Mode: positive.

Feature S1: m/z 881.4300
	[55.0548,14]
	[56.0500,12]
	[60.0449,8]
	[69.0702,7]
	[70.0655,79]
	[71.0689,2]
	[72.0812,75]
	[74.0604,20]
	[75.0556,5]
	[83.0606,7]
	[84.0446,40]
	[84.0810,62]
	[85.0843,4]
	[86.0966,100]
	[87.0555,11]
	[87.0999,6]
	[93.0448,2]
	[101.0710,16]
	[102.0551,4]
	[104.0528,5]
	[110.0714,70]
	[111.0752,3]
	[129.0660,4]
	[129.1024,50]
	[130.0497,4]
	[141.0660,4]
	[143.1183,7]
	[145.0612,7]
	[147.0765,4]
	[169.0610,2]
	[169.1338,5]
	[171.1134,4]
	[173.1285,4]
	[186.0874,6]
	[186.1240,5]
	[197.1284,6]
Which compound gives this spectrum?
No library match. No confident formula. Low-mass fragments fit 145.0612 C5H9N2O3+, 143.1183 C7H15N2O+, 129.1024 C6H13N2O+, 110.0714 C5H8N3+, 101.0710 C4H9N2O+, 87.0555 C3H7N2O+, 86.0966 C5H12N+, 84.0810 C5H10N+, 84.0446 C4H6NO+, 83.0606 C4H7N2+, 75.0556 C2H7N2O+, 74.0604 C3H8NO+, 72.0812 C4H10N+, 70.0655 C4H8N+, 69.0702 C5H9+, 60.0449 C2H6NO+, 56.0500 C3H6N+, 55.0548 C4H7+. Eluted at 219 s.

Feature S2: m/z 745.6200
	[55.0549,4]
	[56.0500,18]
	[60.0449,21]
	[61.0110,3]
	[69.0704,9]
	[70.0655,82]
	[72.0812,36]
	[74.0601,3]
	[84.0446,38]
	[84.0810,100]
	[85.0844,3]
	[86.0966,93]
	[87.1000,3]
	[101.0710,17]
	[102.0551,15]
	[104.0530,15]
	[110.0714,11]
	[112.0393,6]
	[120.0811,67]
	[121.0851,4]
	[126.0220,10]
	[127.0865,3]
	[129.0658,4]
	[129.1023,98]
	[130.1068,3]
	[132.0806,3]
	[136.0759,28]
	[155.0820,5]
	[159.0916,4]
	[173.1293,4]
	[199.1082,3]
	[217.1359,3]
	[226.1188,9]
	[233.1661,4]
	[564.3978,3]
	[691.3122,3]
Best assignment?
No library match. No confident formula. Low-mass fragments fit 136.0759 C8H10NO+, 129.1023 C6H13N2O+, 120.0811 C8H10N+, 112.0393 C5H6NO2+, 110.0714 C5H8N3+, 102.0551 C4H8NO2+, 101.0710 C4H9N2O+, 86.0966 C5H12N+, 84.0810 C5H10N+, 84.0446 C4H6NO+, 72.0812 C4H10N+, 70.0655 C4H8N+, 69.0704 C5H9+, 60.0449 C2H6NO+, 56.0500 C3H6N+. Eluted at 229 s.

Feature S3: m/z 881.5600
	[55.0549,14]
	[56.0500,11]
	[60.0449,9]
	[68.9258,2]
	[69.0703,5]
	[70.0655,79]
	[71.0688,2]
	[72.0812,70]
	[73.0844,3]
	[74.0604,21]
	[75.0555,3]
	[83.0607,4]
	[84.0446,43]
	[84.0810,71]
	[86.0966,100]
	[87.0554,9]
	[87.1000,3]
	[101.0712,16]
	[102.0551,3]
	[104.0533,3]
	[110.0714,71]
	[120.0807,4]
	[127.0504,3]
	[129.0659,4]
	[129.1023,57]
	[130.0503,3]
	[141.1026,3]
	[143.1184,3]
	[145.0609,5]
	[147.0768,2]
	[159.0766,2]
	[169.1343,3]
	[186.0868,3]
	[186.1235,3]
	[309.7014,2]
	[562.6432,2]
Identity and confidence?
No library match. No confident formula. Low-mass fragments fit 129.1023 C6H13N2O+, 110.0714 C5H8N3+, 101.0712 C4H9N2O+, 87.0554 C3H7N2O+, 86.0966 C5H12N+, 84.0810 C5H10N+, 84.0446 C4H6NO+, 74.0604 C3H8NO+, 72.0812 C4H10N+, 70.0655 C4H8N+, 60.0449 C2H6NO+, 56.0500 C3H6N+, 55.0549 C4H7+. Eluted at 234 s.

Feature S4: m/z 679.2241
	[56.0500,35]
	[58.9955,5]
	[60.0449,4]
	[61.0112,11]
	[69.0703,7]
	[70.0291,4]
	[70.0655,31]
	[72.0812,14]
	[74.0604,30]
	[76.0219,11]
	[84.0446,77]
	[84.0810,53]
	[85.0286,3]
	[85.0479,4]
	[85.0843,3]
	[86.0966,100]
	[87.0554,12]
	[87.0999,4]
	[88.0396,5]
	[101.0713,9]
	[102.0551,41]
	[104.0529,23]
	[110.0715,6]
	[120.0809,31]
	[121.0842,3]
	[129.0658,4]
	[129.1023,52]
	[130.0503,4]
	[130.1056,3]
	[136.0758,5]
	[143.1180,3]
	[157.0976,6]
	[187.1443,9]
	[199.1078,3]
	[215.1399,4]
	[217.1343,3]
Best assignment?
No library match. No confident formula. Low-mass fragments fit 157.0976 C7H13N2O2+, 129.1023 C6H13N2O+, 120.0809 C8H10N+, 110.0715 C5H8N3+, 102.0551 C4H8NO2+, 101.0713 C4H9N2O+, 87.0554 C3H7N2O+, 86.0966 C5H12N+, 84.0810 C5H10N+, 84.0446 C4H6NO+, 74.0604 C3H8NO+, 72.0812 C4H10N+, 70.0655 C4H8N+, 69.0703 C5H9+, 56.0500 C3H6N+. Eluted at 239 s.

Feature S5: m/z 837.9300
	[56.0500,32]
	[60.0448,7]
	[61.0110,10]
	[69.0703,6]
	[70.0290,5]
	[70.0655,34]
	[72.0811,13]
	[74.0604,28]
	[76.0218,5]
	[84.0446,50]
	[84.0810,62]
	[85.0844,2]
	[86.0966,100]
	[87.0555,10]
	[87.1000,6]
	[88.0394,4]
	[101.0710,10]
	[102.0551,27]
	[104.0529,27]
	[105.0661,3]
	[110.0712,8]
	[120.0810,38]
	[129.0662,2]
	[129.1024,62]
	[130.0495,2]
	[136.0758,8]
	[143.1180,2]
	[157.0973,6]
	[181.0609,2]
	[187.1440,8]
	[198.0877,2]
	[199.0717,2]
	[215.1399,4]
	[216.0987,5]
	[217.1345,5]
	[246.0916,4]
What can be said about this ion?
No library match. No confident formula. Low-mass fragments fit 157.0973 C7H13N2O2+, 136.0758 C8H10NO+, 129.1024 C6H13N2O+, 120.0810 C8H10N+, 110.0712 C5H8N3+, 102.0551 C4H8NO2+, 101.0710 C4H9N2O+, 87.0555 C3H7N2O+, 86.0966 C5H12N+, 84.0810 C5H10N+, 84.0446 C4H6NO+, 74.0604 C3H8NO+, 72.0811 C4H10N+, 70.0655 C4H8N+, 69.0703 C5H9+, 60.0448 C2H6NO+, 56.0500 C3H6N+. Eluted at 241 s.

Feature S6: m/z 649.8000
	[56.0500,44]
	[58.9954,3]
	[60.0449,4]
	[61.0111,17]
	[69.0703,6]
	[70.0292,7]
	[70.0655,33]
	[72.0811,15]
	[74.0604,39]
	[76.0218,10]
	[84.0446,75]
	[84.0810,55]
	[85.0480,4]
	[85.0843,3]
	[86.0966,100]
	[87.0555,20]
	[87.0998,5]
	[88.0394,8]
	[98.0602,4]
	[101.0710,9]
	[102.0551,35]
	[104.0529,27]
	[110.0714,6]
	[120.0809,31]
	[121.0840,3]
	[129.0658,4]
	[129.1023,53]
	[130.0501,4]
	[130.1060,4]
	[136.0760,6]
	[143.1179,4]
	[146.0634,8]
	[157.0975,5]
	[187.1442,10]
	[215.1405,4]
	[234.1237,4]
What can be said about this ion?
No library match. No confident formula. Low-mass fragments fit 136.0760 C8H10NO+, 129.1023 C6H13N2O+, 120.0809 C8H10N+, 110.0714 C5H8N3+, 102.0551 C4H8NO2+, 101.0710 C4H9N2O+, 88.0394 C3H6NO2+, 87.0555 C3H7N2O+, 86.0966 C5H12N+, 84.0810 C5H10N+, 84.0446 C4H6NO+, 74.0604 C3H8NO+, 72.0811 C4H10N+, 70.0655 C4H8N+, 70.0292 C3H4NO+, 69.0703 C5H9+, 56.0500 C3H6N+. Eluted at 243 s.

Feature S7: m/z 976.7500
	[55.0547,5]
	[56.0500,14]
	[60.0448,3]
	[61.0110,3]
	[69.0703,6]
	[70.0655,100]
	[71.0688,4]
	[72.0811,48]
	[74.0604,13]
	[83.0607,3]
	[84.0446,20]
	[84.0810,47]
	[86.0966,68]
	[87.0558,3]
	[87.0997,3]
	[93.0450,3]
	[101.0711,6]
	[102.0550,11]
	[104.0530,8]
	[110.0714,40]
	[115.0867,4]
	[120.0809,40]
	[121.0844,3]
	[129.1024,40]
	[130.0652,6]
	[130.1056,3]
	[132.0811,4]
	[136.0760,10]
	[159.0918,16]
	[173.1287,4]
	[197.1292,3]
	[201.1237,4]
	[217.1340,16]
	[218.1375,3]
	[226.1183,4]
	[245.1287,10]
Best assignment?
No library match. No confident formula. Low-mass fragments fit 159.0918 C10H11N2+, 136.0760 C8H10NO+, 130.0652 C9H8N+, 129.1024 C6H13N2O+, 120.0809 C8H10N+, 110.0714 C5H8N3+, 102.0550 C4H8NO2+, 101.0711 C4H9N2O+, 86.0966 C5H12N+, 84.0810 C5H10N+, 84.0446 C4H6NO+, 74.0604 C3H8NO+, 72.0811 C4H10N+, 70.0655 C4H8N+, 69.0703 C5H9+, 56.0500 C3H6N+. Eluted at 266 s.

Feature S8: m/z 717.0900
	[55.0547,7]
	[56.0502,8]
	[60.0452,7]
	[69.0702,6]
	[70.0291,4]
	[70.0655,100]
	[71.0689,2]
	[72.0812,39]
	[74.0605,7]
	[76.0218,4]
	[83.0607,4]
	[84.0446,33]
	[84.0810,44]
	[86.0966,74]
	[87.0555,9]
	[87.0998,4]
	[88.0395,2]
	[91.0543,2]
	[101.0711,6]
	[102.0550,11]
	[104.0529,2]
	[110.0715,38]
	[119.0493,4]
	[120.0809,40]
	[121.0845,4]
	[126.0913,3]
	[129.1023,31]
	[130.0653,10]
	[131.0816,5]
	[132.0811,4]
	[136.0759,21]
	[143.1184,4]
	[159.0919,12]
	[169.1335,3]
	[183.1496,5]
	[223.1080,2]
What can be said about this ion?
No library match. No confident formula. Low-mass fragments fit 159.0919 C10H11N2+, 136.0759 C8H10NO+, 130.0653 C9H8N+, 129.1023 C6H13N2O+, 120.0809 C8H10N+, 110.0715 C5H8N3+, 102.0550 C4H8NO2+, 101.0711 C4H9N2O+, 87.0555 C3H7N2O+, 86.0966 C5H12N+, 84.0810 C5H10N+, 84.0446 C4H6NO+, 74.0605 C3H8NO+, 72.0812 C4H10N+, 70.0655 C4H8N+, 69.0702 C5H9+, 60.0452 C2H6NO+, 56.0502 C3H6N+, 55.0547 C4H7+. Eluted at 276 s.

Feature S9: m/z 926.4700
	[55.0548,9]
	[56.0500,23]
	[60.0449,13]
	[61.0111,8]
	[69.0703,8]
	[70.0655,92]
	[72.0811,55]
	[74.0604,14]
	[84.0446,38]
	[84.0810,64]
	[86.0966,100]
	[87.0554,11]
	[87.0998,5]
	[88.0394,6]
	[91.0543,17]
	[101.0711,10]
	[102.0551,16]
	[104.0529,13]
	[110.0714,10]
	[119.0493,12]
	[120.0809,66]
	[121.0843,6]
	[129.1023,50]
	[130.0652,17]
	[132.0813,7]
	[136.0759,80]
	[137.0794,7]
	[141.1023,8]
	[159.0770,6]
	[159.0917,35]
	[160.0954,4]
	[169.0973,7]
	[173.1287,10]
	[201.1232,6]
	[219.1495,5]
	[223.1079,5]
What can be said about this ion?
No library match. No confident formula. Low-mass fragments fit 173.1287 C8H17N2O2+, 169.0973 C8H13N2O2+, 159.0917 C10H11N2+, 159.0770 C6H11N2O3+, 141.1023 C7H13N2O+, 136.0759 C8H10NO+, 132.0813 C9H10N+, 130.0652 C9H8N+, 129.1023 C6H13N2O+, 120.0809 C8H10N+, 110.0714 C5H8N3+, 102.0551 C4H8NO2+, 101.0711 C4H9N2O+, 91.0543 C7H7+, 88.0394 C3H6NO2+, 87.0554 C3H7N2O+, 86.0966 C5H12N+, 84.0810 C5H10N+, 84.0446 C4H6NO+, 74.0604 C3H8NO+, 72.0811 C4H10N+, 70.0655 C4H8N+, 69.0703 C5H9+, 60.0449 C2H6NO+, 56.0500 C3H6N+, 55.0548 C4H7+. Eluted at 279 s.

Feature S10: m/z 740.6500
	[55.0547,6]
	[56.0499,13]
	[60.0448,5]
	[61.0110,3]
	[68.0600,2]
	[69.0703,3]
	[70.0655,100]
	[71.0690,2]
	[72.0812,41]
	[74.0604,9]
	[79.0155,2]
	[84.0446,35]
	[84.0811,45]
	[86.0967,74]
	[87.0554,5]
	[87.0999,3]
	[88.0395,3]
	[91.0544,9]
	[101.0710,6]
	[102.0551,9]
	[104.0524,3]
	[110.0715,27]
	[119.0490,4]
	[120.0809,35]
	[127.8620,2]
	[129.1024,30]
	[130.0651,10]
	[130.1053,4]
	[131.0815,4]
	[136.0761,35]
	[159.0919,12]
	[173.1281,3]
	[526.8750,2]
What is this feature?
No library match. Formula candidates: C43H86N3O6+ (100% of fragment height). Low-mass fragments fit 159.0919 C10H11N2+, 136.0761 C8H10NO+, 130.0651 C9H8N+, 129.1024 C6H13N2O+, 120.0809 C8H10N+, 110.0715 C5H8N3+, 102.0551 C4H8NO2+, 101.0710 C4H9N2O+, 91.0544 C7H7+, 87.0554 C3H7N2O+, 86.0967 C5H12N+, 84.0811 C5H10N+, 84.0446 C4H6NO+, 74.0604 C3H8NO+, 72.0812 C4H10N+, 70.0655 C4H8N+, 56.0499 C3H6N+, 55.0547 C4H7+. Eluted at 290 s.

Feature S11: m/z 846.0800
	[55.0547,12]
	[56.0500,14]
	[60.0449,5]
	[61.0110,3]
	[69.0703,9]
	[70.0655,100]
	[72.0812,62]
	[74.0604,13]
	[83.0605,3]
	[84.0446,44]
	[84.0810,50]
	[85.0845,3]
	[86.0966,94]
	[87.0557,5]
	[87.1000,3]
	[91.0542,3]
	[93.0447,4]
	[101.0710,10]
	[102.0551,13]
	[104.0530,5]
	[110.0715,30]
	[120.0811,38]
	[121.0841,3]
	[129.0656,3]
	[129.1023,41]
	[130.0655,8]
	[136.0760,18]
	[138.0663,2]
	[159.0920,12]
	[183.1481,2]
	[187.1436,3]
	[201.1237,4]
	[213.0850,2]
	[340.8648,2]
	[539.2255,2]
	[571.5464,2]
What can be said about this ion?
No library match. No confident formula. Low-mass fragments fit 159.0920 C10H11N2+, 136.0760 C8H10NO+, 130.0655 C9H8N+, 129.1023 C6H13N2O+, 120.0811 C8H10N+, 110.0715 C5H8N3+, 102.0551 C4H8NO2+, 101.0710 C4H9N2O+, 86.0966 C5H12N+, 84.0810 C5H10N+, 84.0446 C4H6NO+, 74.0604 C3H8NO+, 72.0812 C4H10N+, 70.0655 C4H8N+, 69.0703 C5H9+, 56.0500 C3H6N+, 55.0547 C4H7+. Eluted at 296 s.

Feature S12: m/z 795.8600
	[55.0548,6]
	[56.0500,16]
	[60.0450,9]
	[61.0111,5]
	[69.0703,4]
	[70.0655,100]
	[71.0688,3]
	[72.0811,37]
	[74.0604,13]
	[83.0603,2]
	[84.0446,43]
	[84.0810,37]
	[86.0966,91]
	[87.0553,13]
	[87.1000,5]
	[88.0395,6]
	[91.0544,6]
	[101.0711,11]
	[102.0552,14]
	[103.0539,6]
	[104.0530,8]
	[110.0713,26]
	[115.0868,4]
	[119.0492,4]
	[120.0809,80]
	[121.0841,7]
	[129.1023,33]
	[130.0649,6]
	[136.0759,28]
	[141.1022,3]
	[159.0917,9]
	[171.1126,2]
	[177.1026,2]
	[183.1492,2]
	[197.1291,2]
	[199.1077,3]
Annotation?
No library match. No confident formula. Low-mass fragments fit 159.0917 C10H11N2+, 136.0759 C8H10NO+, 130.0649 C9H8N+, 129.1023 C6H13N2O+, 120.0809 C8H10N+, 110.0713 C5H8N3+, 103.0539 C8H7+, 102.0552 C4H8NO2+, 101.0711 C4H9N2O+, 91.0544 C7H7+, 88.0395 C3H6NO2+, 87.0553 C3H7N2O+, 86.0966 C5H12N+, 84.0810 C5H10N+, 84.0446 C4H6NO+, 74.0604 C3H8NO+, 72.0811 C4H10N+, 70.0655 C4H8N+, 60.0450 C2H6NO+, 56.0500 C3H6N+, 55.0548 C4H7+. Eluted at 311 s.

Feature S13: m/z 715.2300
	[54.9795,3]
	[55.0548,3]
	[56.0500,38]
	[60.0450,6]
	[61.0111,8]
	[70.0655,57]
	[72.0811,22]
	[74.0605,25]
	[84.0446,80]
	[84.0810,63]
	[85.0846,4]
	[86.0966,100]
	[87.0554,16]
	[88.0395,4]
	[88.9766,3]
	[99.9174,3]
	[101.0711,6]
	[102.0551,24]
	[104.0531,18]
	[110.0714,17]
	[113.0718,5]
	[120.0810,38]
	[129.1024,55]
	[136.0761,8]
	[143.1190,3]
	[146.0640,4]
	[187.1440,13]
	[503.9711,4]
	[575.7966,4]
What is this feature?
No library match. No confident formula. Low-mass fragments fit 136.0761 C8H10NO+, 129.1024 C6H13N2O+, 120.0810 C8H10N+, 113.0718 C5H9N2O+, 110.0714 C5H8N3+, 102.0551 C4H8NO2+, 101.0711 C4H9N2O+, 87.0554 C3H7N2O+, 86.0966 C5H12N+, 84.0810 C5H10N+, 84.0446 C4H6NO+, 74.0605 C3H8NO+, 72.0811 C4H10N+, 70.0655 C4H8N+, 60.0450 C2H6NO+, 56.0500 C3H6N+. Eluted at 324 s.

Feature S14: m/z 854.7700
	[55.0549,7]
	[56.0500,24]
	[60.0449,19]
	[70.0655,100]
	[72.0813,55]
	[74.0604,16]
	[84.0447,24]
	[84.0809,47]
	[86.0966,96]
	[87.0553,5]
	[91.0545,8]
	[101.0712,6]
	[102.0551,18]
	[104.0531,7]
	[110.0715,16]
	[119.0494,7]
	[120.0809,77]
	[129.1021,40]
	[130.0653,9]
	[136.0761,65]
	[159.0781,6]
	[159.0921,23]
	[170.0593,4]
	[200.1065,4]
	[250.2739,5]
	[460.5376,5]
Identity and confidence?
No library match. No confident formula. Low-mass fragments fit 159.0921 C10H11N2+, 136.0761 C8H10NO+, 130.0653 C9H8N+, 120.0809 C8H10N+, 110.0715 C5H8N3+, 102.0551 C4H8NO2+, 101.0712 C4H9N2O+, 91.0545 C7H7+, 87.0553 C3H7N2O+, 86.0966 C5H12N+, 84.0809 C5H10N+, 84.0447 C4H6NO+, 74.0604 C3H8NO+, 72.0813 C4H10N+, 70.0655 C4H8N+, 60.0449 C2H6NO+, 56.0500 C3H6N+, 55.0549 C4H7+. Eluted at 334 s.

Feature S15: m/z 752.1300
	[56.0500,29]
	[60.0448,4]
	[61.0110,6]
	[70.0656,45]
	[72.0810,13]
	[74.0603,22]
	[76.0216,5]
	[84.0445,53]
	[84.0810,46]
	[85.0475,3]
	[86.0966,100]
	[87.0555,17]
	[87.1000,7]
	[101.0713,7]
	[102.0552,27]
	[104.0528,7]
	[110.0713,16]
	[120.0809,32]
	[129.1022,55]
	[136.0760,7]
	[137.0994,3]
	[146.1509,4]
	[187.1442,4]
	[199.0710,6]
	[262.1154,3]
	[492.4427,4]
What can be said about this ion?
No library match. No confident formula. Low-mass fragments fit 136.0760 C8H10NO+, 120.0809 C8H10N+, 110.0713 C5H8N3+, 102.0552 C4H8NO2+, 101.0713 C4H9N2O+, 87.0555 C3H7N2O+, 86.0966 C5H12N+, 84.0810 C5H10N+, 84.0445 C4H6NO+, 74.0603 C3H8NO+, 72.0810 C4H10N+, 70.0656 C4H8N+, 56.0500 C3H6N+. Eluted at 346 s.

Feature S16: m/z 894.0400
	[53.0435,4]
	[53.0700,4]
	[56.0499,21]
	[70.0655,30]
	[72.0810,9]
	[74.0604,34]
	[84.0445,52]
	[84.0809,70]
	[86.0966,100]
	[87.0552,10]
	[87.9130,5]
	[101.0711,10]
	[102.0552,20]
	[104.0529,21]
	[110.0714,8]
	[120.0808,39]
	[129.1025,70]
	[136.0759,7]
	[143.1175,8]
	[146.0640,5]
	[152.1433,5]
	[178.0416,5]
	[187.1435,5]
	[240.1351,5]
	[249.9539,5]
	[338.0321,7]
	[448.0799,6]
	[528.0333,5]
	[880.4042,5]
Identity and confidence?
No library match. No confident formula. Low-mass fragments fit 136.0759 C8H10NO+, 129.1025 C6H13N2O+, 120.0808 C8H10N+, 110.0714 C5H8N3+, 102.0552 C4H8NO2+, 101.0711 C4H9N2O+, 87.0552 C3H7N2O+, 86.0966 C5H12N+, 84.0809 C5H10N+, 84.0445 C4H6NO+, 74.0604 C3H8NO+, 72.0810 C4H10N+, 70.0655 C4H8N+, 56.0499 C3H6N+. Eluted at 384 s.

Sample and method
Source: Mus musculus
Acquired on: Q Exactive
Sample metadata: material: liver; extract: methanol-water (1:1); method: reverse phase C18, positive ESI, Q Exactive
Title: ABX 3D Mouse Plates 1-16
